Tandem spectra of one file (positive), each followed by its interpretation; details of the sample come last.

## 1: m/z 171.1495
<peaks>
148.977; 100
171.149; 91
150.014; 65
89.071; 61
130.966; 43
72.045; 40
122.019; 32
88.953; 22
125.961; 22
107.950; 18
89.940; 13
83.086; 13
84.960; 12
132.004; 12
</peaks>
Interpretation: Ion formula probably C9H19N2O+. This scan alone may not settle the call. Much of the strong signal is not assigned to this ion. Retention 115 s.

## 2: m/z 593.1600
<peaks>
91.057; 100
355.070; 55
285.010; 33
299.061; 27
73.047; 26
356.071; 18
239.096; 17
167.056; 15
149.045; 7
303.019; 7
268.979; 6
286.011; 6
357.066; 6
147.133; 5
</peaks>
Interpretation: Likely siloxane background ion. Retention 115 s.

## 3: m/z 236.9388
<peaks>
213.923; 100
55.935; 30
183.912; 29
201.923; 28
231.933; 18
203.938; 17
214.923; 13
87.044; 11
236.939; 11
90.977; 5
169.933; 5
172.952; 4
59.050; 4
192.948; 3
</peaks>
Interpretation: Likely inorganic or metal-containing ion. Retention 117 s.

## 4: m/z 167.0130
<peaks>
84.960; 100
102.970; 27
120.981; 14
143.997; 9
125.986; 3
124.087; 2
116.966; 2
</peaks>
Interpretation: Likely inorganic or metal-containing ion. Retention 120 s.

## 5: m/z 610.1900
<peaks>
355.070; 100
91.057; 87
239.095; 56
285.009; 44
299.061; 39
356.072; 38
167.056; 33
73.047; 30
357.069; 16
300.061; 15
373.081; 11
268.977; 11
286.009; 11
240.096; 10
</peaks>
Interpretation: Likely siloxane background ion. Retention 120 s.

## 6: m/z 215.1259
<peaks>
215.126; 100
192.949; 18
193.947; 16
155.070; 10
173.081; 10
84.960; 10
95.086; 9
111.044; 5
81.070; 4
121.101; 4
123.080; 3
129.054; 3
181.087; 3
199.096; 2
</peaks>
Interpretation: No confident formula. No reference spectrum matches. Retention 122 s.

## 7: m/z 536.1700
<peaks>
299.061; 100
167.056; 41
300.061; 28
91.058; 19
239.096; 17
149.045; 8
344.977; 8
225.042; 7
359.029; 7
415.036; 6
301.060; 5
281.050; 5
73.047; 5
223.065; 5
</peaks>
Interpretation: Likely siloxane background ion. Retention 122 s.

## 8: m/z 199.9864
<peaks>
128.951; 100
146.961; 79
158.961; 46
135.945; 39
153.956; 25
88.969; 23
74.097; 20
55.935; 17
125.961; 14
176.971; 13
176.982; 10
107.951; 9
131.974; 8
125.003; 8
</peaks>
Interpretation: Likely inorganic or metal-containing ion. Retention 122 s.

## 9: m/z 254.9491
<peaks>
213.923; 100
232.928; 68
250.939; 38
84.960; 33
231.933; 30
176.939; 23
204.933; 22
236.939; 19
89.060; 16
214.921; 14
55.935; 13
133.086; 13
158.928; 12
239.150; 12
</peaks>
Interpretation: Likely inorganic or metal-containing ion. Retention 122 s.

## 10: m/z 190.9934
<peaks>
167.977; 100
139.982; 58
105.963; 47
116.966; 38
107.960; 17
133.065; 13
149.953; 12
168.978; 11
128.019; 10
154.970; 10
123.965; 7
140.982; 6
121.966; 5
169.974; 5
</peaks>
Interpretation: Likely inorganic or metal-containing ion. Retention 123 s.

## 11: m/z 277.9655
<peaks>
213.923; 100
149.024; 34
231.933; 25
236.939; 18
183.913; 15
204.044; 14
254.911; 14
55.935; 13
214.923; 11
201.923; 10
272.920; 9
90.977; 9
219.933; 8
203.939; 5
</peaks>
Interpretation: Likely inorganic or metal-containing ion. Retention 124 s.

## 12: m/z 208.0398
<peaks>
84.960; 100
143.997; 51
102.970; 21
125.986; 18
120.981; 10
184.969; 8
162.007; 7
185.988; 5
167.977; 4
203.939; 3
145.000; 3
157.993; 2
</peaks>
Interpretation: Likely inorganic or metal-containing ion. Retention 125 s.

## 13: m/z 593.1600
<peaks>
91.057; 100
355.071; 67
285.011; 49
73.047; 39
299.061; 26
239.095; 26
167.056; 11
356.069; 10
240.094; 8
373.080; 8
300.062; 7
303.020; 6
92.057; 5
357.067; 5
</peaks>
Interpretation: Likely siloxane background ion. Retention 126 s.

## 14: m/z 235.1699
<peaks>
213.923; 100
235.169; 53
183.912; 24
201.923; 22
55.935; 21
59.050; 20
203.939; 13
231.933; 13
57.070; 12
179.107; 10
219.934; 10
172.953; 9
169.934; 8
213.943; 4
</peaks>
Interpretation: Ion formula probably C15H23O2+. This scan alone may not settle the call. Much of the strong signal is not assigned to this ion. Retention 127 s.

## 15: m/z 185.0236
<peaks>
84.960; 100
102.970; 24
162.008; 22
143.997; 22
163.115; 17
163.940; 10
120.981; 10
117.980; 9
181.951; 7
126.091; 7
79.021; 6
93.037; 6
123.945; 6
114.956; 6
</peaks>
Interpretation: Likely inorganic or metal-containing ion. Retention 127 s.

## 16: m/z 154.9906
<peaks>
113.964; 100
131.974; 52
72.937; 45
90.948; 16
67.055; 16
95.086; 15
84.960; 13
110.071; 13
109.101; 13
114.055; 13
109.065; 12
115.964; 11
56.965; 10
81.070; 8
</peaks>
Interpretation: Reads as iron adduct ion (FeC4H7N2O+). Retention 128 s.

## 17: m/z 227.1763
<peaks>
100.112; 100 <C6H14N+>
227.176; 46 <C12H23N2O2+ (precursor)>
163.941; 34
209.166; 26 <C12H21N2O+>
181.951; 22
186.956; 12
128.951; 12
146.961; 11
90.977; 11
163.003; 9
101.116; 9
83.086; 7 <C6H11+>
105.935; 6
84.960; 6
</peaks>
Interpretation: Ion formula probably C12H23N2O2+. Retention 131 s.
Possible structures for C12H22N2O2 [M+H]+ (probability): 0.35 1,8-diazacyclotetradecane-2,7-dione, O=C1CCCCC(=O)NCCCCCCN1 | 0.04 3-(2-methylbutyl)-6-propan-2-ylpiperazine-2,5-dione, CCC(C)CC1NC(=O)C(C(C)C)NC1=O | 0.61 something else

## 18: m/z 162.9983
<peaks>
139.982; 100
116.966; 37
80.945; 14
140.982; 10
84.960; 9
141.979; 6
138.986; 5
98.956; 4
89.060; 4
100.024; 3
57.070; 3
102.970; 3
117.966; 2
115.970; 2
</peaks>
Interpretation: Likely inorganic or metal-containing ion. Retention 131 s.

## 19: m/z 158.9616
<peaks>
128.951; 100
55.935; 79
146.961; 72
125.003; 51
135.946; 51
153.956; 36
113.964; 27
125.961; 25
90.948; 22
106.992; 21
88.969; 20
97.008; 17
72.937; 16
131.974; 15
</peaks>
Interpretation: Likely inorganic or metal-containing ion. Retention 132 s.

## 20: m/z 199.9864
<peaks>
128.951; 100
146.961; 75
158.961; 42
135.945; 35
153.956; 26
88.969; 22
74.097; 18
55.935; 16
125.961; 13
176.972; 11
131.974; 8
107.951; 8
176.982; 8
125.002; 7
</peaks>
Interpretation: Likely inorganic or metal-containing ion. Retention 132 s.

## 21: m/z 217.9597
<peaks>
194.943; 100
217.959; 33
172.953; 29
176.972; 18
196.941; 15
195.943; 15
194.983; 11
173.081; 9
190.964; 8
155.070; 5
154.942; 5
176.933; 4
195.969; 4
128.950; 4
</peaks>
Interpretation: Likely inorganic or metal-containing ion. Retention 134 s.

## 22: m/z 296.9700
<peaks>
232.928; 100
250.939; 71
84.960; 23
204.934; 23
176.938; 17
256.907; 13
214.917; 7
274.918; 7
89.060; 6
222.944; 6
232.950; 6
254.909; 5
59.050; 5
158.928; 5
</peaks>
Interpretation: Likely inorganic or metal-containing ion. Retention 134 s.

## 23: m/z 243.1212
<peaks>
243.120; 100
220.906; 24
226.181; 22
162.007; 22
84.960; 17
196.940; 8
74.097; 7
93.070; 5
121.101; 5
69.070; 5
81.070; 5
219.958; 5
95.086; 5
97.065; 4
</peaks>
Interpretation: By mass alone: 74.097 C4H12N+, 69.070 C5H9+. No confident formula. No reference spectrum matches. Retention 135 s.

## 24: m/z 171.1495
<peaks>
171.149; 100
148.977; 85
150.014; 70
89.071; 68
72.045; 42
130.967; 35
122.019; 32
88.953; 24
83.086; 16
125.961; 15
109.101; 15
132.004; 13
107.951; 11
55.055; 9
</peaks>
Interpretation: By mass alone: 89.071 C3H9N2O+, 83.086 C6H11+, 72.045 C3H6NO+, 55.055 C4H7+. No confident formula. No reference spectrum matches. Retention 135 s.

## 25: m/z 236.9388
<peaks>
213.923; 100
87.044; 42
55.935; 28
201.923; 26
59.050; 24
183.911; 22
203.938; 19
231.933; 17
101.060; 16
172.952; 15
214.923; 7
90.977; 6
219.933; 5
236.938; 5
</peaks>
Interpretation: Likely inorganic or metal-containing ion. Retention 137 s.

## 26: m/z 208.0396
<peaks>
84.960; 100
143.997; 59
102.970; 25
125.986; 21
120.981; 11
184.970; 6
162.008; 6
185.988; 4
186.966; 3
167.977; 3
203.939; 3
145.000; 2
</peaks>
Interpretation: Reads as calcium adduct ion (CaC7H10N3O2+). Retention 137 s.

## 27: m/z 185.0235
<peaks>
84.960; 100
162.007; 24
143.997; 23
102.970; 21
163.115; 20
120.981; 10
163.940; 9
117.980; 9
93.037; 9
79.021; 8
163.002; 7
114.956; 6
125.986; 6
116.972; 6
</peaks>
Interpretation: Reads as calcium adduct ion (CaC5H9N2O3+). Retention 138 s.

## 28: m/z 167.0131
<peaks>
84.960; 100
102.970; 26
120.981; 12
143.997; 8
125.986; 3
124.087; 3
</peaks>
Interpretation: Likely inorganic or metal-containing ion. Retention 140 s.

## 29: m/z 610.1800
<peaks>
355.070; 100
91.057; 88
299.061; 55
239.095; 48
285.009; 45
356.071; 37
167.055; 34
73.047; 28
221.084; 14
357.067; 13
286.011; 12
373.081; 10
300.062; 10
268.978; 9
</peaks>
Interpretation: Likely siloxane background ion. Retention 141 s.

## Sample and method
Instrument: Q Exactive
Run details: run type: blank; method: Q Exactive, Vanquish, DDA, positive mode
Study: cyclic peptide 94NPD2 - positive mode
Repository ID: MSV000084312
